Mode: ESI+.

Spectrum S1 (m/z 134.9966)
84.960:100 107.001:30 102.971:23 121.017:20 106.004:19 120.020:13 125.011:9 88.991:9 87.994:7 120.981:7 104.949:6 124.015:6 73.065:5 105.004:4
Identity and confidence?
Reads as metal adduct ion. Estimated probability 0.83. Retention 26.2 min.

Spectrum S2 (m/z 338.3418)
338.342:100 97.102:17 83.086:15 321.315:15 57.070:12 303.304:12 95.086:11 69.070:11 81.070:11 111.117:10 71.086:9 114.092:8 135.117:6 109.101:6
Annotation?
Ion C22H44NO+, likely [M+H]+ of C22H43NO; structure open. Likely class: Fatty Acyls. Estimated probability 0.95. Retention 26.2 min.
Assigned peaks: 338.342 = C22H44NO+ precursor; 321.315 = C22H41O+ loss of NH3; 135.117 = C10H15+; 114.092 = C6H12NO+; 111.117 = C8H15+; 109.101 = C8H13+; 97.102 = C7H13+; 95.086 = C7H11+; 83.086 = C6H11+; 81.070 = C6H9+; 71.086 = C5H11+; 69.070 = C5H9+; 57.070 = C4H9+

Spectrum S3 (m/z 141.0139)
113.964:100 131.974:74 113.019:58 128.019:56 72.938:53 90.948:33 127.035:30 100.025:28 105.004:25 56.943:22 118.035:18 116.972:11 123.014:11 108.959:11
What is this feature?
Reads as inorganic or metal-containing ion. Estimated probability 0.80. Retention 26.2 min.

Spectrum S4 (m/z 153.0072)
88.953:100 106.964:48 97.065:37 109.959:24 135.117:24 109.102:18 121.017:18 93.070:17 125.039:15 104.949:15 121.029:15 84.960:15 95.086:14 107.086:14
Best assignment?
No confident match or formula. Retention 26.2 min.

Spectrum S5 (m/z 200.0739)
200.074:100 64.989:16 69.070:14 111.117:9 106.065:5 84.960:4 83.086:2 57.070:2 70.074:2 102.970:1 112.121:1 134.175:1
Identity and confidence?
Low-mass fragments fit 106.065 C7H8N+, 83.086 C6H11+, 69.070 C5H9+, 57.070 C4H9+. Retention 26.2 min.

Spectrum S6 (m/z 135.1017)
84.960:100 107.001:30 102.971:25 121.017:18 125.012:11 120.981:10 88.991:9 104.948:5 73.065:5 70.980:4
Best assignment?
Ion C6H15O3+, likely [M+H]+ of C6H14O3; structure open. Some main peaks are unassigned, so the spectrum may be mixed. Retention 26.2 min.

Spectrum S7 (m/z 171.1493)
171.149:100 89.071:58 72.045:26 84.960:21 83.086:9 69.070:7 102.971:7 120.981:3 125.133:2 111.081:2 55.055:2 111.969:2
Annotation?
[M+H]+ of C9H18N2O; best candidate, uncertain: 3-Cyclohexyl-1,1-dimethylurea, CN(C)C(=O)NC1CCCCC1. Estimated probability 0.62. Retention 26.2 min.
Candidates for C9H18N2O [M+H]+, with the chance of each: 3-Cyclohexyl-1,1-dimethylurea, CN(C)C(=O)NC1CCCCC1, p=62%; none of these, p=38%
Assigned peaks: 171.149 = C9H19N2O+ precursor; 89.071 = C3H9N2O+ loss of C6H10; 83.086 = C6H11+ loss of C3H8N2O; 72.045 = C3H6NO+ loss of C6H13N; 69.070 = C5H9+ loss of C4H10N2O

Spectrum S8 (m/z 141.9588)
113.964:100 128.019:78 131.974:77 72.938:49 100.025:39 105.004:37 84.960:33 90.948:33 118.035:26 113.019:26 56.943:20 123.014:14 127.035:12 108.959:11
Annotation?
Reads as iron adduct ion (FeC3H4NO2+). Estimated probability 0.93. Retention 26.2 min.

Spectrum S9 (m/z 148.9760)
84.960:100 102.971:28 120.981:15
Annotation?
Precursor loses CO to 120.981, CH2O2 to 102.971, CH2O2 + H2O to 84.960. Retention 26.2 min.

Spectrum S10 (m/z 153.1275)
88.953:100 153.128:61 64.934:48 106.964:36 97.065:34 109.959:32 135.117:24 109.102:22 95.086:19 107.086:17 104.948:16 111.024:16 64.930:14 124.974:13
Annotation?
Composition C10H17O+; not identified further. Some main peaks are unassigned, so the spectrum may be mixed. Retention 26.2 min.

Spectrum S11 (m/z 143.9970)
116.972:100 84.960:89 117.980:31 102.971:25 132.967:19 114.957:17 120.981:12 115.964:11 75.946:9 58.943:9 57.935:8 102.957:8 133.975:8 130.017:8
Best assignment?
Reads as inorganic or metal-containing ion. Estimated probability 0.80. Retention 26.2 min.

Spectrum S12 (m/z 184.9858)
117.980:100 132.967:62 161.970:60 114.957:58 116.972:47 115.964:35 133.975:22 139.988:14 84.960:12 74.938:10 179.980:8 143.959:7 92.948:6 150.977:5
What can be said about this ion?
Reads as inorganic or metal-containing ion. Estimated probability 0.80. Retention 26.2 min.

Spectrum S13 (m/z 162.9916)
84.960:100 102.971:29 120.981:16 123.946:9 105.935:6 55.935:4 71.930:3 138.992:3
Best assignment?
Reads as inorganic or metal-containing ion. Estimated probability 0.80. Retention 26.2 min.

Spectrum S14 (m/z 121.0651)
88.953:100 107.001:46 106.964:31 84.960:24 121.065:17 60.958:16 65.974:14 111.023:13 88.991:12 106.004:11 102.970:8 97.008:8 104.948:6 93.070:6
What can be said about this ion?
Best ion formula, uncertain: C8H9O+. This spectrum alone may not be enough to confirm it. Some main peaks are unassigned, so the spectrum may be mixed. Retention 26.2 min.

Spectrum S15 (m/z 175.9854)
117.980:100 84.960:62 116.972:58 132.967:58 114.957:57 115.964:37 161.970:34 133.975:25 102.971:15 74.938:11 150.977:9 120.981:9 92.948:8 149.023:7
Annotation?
Reads as inorganic or metal-containing ion. Estimated probability 0.80. Retention 26.2 min.

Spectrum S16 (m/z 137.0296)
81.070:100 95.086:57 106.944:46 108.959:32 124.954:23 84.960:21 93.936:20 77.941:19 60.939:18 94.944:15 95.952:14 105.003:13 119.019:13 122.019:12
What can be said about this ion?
Precursor loses H2O to 119.019, CH4O to 105.003. Retention 26.2 min.

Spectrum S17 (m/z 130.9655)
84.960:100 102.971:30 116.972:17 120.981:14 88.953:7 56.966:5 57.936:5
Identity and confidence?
Reads as inorganic or metal-containing ion. Estimated probability 0.80. Retention 26.2 min.

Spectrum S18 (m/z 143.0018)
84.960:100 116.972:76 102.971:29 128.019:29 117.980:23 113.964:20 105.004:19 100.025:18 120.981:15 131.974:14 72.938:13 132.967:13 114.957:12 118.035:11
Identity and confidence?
Reads as inorganic or metal-containing ion. Estimated probability 0.80. Retention 26.2 min.

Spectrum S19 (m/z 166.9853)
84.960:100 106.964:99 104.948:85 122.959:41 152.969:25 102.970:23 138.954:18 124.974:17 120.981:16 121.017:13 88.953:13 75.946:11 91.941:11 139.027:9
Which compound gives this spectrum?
Reads as inorganic or metal-containing ion. Estimated probability 0.80. Retention 26.2 min.

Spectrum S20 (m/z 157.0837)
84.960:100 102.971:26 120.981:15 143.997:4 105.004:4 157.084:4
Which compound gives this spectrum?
Composition C6H14NaO3+; not identified further. Another ion of the same compound would help confirm this. Some main peaks are unassigned, so the spectrum may be mixed. Retention 26.2 min.

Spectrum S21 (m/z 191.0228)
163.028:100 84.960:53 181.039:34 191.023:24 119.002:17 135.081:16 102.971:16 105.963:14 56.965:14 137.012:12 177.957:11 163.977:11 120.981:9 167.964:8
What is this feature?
Reads as calcium adduct ion (CaC5H11O5+). Estimated probability 0.67. Retention 26.2 min.

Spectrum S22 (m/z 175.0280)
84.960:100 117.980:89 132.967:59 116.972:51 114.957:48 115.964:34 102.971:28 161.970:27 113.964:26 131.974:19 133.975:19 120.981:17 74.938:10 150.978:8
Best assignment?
Reads as inorganic or metal-containing ion. Estimated probability 0.80. Retention 26.2 min.

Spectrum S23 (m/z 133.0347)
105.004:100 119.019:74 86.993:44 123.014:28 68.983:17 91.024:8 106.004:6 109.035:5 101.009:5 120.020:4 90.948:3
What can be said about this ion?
Reads as magnesium adduct ion (MgC3H9O4+). Estimated probability 0.97. Retention 26.2 min.

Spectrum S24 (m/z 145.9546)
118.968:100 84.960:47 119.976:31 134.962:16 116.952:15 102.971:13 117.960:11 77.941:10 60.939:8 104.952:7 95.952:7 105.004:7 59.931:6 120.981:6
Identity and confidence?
Reads as inorganic or metal-containing ion. Estimated probability 0.80. Retention 26.3 min.

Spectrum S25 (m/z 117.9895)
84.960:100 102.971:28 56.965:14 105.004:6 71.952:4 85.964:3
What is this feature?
Reads as inorganic or metal-containing ion. Estimated probability 0.80. Retention 26.3 min.

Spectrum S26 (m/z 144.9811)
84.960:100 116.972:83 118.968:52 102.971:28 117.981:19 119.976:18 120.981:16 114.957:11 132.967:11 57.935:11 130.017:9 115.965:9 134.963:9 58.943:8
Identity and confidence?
Reads as inorganic or metal-containing ion. Estimated probability 0.80. Retention 26.3 min.

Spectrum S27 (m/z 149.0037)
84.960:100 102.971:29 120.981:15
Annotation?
Reads as inorganic or metal-containing ion. Estimated probability 0.80. Retention 26.3 min.

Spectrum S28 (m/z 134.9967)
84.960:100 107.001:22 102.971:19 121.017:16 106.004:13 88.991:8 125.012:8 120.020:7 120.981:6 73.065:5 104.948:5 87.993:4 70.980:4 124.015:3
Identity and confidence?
Reads as calcium adduct ion (CaC2H7O4+). Estimated probability 0.91. Retention 26.3 min.

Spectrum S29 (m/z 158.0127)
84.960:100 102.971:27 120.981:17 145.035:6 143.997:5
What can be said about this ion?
Reads as calcium adduct ion (CaC4H8NO3+). Estimated probability 0.67. Retention 26.3 min.

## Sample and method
Organism or sample type: Pavona decussata
Acquired on: ThermoTM Q-ExactiveTM mass spectrometer
Preparation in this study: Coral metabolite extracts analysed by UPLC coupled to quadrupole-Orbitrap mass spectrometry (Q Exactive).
Material: coral
Data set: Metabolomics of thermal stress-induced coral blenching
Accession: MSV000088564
